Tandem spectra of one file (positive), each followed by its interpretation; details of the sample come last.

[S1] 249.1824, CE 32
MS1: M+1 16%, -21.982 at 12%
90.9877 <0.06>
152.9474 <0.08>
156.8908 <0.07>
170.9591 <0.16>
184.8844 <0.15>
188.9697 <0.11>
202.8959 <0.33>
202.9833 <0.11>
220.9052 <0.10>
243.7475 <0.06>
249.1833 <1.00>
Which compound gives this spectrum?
Reads as inorganic or metal-containing ion. It comes off at 13.5 min.

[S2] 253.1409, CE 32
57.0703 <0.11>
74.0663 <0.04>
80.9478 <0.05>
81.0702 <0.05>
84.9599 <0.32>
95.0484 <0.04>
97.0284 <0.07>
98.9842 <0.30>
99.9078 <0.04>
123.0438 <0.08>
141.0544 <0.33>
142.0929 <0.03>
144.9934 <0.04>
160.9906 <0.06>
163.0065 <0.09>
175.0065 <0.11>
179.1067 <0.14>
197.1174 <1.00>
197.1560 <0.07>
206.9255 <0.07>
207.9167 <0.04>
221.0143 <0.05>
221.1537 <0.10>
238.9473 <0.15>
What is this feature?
Tentative composition C12H22NaO4+. This spectrum alone may not be enough to confirm it. The spectrum may be mixed. It comes off at 13.4 min.

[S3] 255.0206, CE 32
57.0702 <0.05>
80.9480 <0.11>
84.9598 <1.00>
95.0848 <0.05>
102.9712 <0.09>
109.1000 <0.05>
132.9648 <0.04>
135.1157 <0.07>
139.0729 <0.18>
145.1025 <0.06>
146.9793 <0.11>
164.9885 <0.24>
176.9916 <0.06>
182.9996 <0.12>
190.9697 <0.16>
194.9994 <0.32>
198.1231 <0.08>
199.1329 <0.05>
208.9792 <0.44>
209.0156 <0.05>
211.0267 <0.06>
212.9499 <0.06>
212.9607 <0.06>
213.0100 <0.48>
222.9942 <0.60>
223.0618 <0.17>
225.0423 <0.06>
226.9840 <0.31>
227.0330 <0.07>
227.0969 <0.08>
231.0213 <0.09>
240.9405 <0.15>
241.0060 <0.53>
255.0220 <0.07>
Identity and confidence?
Probably not a sample metabolite as such: calcium adduct ion, CaC6H15O6S+. The spectrum may be mixed. It comes off at 13.5 min.

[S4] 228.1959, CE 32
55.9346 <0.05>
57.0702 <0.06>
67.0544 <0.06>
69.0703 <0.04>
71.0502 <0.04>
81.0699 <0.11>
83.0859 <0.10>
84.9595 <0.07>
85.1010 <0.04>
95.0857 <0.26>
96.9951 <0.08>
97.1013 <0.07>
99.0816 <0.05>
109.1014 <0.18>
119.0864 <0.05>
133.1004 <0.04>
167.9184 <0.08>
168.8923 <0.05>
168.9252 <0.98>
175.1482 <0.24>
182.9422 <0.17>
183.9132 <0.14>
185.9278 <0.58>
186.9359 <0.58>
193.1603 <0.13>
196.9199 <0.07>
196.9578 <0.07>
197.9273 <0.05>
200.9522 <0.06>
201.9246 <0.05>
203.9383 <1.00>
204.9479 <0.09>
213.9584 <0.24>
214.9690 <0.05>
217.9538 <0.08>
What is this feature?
Tentative composition C13H26NO2+. This spectrum alone may not be enough to confirm it. Much of the strong signal is not assigned to this ion. The spectrum may be mixed. It comes off at 13.5 min.

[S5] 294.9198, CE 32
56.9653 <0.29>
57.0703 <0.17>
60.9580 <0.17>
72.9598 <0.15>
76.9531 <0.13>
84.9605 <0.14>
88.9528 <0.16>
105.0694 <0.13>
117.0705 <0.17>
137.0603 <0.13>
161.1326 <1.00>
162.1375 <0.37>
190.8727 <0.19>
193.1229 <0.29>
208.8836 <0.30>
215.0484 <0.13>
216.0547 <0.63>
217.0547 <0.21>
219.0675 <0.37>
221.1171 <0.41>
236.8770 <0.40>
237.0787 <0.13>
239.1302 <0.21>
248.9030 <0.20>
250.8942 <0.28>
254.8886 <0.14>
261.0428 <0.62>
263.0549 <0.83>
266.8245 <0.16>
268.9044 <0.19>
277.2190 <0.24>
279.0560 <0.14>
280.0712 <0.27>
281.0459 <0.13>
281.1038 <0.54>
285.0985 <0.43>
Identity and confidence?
Reads as inorganic or metal-containing ion. A better scan would help confirm this. The spectrum may be mixed. It comes off at 13.5 min.

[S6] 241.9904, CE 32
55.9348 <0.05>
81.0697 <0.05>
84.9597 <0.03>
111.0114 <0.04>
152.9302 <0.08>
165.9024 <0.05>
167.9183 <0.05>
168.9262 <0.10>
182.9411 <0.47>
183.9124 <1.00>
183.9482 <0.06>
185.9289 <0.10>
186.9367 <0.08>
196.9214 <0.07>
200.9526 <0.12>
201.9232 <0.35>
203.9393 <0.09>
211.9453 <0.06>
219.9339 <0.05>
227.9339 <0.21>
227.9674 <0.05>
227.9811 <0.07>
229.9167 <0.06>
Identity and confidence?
Reads as inorganic or metal-containing ion. The spectrum may be mixed. It comes off at 13.5 min.

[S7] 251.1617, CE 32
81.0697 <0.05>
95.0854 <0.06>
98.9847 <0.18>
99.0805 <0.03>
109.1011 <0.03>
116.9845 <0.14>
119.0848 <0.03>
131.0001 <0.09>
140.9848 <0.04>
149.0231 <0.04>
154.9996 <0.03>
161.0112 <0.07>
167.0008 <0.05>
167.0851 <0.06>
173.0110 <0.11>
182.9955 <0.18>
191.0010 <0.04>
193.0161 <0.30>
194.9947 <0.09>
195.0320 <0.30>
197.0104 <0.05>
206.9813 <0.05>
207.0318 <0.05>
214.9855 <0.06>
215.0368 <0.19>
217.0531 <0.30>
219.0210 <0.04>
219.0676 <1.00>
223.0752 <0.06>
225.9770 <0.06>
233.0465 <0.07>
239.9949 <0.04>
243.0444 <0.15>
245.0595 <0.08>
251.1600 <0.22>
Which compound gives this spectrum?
Tentative composition C13H24NaO3+. This ion alone may not settle the call. The spectrum may be mixed. It comes off at 13.5 min.

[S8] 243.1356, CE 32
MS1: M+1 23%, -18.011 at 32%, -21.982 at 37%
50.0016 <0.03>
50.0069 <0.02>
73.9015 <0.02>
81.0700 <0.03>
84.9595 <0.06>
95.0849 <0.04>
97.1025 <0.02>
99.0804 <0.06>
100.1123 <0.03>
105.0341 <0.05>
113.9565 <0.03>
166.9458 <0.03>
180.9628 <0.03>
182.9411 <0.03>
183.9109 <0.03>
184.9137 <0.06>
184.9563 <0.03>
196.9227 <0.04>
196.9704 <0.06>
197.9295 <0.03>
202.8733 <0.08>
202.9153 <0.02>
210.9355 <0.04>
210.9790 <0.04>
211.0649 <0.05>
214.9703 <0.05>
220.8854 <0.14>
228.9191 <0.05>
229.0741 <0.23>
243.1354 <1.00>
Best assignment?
By mass alone: 100.1123 C6H14N+, 99.0804 C6H11O+, 81.0700 C6H9+. It comes off at 13.5 min.

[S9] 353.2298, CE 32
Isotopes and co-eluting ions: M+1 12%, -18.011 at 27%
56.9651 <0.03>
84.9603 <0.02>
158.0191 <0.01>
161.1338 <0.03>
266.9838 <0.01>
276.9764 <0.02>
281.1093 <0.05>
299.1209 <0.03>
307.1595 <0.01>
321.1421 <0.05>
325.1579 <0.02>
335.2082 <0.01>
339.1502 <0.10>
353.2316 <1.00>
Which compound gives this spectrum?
Tentative composition C18H34NaO5+. A better scan would help confirm this. It comes off at 13.5 min.

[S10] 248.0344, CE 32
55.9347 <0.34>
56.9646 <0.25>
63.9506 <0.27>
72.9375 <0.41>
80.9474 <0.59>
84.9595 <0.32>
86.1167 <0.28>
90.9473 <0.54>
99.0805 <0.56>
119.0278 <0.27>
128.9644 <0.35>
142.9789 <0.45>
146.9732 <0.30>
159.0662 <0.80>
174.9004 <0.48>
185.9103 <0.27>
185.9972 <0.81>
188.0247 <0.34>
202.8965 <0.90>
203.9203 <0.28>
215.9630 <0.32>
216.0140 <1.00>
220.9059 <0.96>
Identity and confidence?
Reads as inorganic or metal-containing ion. The spectrum may be mixed. It comes off at 13.4 min.

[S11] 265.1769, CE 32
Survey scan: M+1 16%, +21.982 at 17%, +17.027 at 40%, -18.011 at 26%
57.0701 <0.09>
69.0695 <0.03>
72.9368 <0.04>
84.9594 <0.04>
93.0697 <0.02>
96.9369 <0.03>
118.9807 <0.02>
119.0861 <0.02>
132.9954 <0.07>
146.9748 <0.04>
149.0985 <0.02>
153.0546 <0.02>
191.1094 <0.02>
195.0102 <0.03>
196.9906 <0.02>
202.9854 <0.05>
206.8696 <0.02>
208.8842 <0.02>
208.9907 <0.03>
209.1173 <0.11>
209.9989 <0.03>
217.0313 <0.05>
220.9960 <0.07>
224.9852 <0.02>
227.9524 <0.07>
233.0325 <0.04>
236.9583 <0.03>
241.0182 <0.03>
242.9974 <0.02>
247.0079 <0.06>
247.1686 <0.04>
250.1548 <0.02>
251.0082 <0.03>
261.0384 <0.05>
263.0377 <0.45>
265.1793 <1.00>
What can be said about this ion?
By mass alone: 69.0695 C5H9+, 57.0701 C4H9+. It comes off at 13.5 min.

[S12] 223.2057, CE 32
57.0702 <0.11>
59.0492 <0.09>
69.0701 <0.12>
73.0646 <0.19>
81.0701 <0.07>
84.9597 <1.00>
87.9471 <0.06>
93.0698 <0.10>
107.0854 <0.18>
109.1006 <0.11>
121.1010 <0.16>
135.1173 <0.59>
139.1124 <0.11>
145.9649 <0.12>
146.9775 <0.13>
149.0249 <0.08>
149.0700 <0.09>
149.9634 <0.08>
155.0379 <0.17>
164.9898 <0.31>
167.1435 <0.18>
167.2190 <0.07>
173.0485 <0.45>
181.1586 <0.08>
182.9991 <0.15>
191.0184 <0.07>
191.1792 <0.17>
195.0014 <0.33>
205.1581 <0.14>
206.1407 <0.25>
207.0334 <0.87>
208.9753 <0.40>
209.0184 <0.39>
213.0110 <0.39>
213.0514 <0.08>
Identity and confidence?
Assigned ions: 135.1173 C10H15+, 73.0646 C4H9O+. C15H27O+; most likely C15H26O as [M+H]+. No structure assigned. Much of the strong signal is not assigned to this ion. The spectrum may be mixed. It comes off at 13.5 min.

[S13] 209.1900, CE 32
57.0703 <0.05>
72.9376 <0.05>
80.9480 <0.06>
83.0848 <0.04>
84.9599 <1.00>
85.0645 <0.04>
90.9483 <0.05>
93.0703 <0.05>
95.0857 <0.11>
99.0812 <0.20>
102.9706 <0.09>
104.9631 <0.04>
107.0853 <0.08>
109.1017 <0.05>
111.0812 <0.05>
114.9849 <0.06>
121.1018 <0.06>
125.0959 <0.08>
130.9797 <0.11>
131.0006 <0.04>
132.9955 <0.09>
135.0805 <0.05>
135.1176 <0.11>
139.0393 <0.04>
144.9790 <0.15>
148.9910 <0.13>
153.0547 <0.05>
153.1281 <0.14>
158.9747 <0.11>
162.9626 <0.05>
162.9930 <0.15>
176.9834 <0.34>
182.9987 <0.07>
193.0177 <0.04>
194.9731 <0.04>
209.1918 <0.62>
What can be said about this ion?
By mass alone: 153.1281 C10H17O+, 125.0959 C8H13O+, 121.1018 C9H13+, 109.1017 C8H13+, 107.0853 C8H11+, 95.0857 C7H11+, 93.0703 C7H9+. The spectrum may be mixed. It comes off at 13.5 min.

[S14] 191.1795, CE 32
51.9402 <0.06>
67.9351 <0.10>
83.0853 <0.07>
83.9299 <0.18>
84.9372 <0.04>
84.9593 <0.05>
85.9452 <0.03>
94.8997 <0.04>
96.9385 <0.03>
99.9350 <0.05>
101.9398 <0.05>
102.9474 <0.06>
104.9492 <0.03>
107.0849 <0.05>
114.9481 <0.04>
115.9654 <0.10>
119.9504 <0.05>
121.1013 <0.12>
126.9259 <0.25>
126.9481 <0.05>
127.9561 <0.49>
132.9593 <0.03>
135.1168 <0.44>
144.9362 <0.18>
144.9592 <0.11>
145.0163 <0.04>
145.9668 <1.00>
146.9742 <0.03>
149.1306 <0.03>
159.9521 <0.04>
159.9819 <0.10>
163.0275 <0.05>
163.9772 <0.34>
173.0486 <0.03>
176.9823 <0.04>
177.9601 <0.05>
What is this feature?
Fragment formulas: 135.1168 C10H15+, 121.1013 C9H13+, 107.0849 C8H11+, 83.0853 C6H11+. Tentative composition C14H23+. Much of the strong signal is not assigned to this ion. The spectrum may be mixed. It comes off at 13.5 min.

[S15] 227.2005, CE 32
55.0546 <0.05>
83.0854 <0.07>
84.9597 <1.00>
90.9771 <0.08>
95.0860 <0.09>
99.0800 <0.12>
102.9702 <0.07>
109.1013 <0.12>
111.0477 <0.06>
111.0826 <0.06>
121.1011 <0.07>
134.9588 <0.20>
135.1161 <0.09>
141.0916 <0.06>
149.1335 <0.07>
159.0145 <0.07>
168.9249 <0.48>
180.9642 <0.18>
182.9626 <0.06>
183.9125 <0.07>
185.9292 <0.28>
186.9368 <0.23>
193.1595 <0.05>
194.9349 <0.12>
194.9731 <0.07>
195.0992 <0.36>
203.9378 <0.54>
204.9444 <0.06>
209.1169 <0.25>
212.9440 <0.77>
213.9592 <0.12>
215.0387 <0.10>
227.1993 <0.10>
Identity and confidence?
Tentative composition C14H27O2+. This ion alone may not settle the call. Much of the strong signal is not assigned to this ion. The spectrum may be mixed. It comes off at 13.4 min.

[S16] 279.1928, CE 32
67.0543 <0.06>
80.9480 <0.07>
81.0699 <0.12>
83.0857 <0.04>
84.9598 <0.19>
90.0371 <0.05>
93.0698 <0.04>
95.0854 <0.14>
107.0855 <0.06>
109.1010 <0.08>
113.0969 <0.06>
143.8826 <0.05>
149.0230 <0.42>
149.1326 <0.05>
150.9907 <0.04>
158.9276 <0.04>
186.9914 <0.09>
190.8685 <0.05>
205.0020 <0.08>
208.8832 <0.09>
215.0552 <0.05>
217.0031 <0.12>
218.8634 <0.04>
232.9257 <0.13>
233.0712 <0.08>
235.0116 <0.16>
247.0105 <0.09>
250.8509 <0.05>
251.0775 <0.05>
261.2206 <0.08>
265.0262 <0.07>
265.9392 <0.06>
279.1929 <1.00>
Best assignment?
Tentative composition C15H28NaO3+. This ion alone may not settle the call. The spectrum may be mixed. It comes off at 13.5 min.

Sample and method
Organism: Homo sapiens
MS platform: Thermo Q Exactive HF-X Orbitrap
Material: NIST SRM 1950 blood plasma
Run type: standard
Run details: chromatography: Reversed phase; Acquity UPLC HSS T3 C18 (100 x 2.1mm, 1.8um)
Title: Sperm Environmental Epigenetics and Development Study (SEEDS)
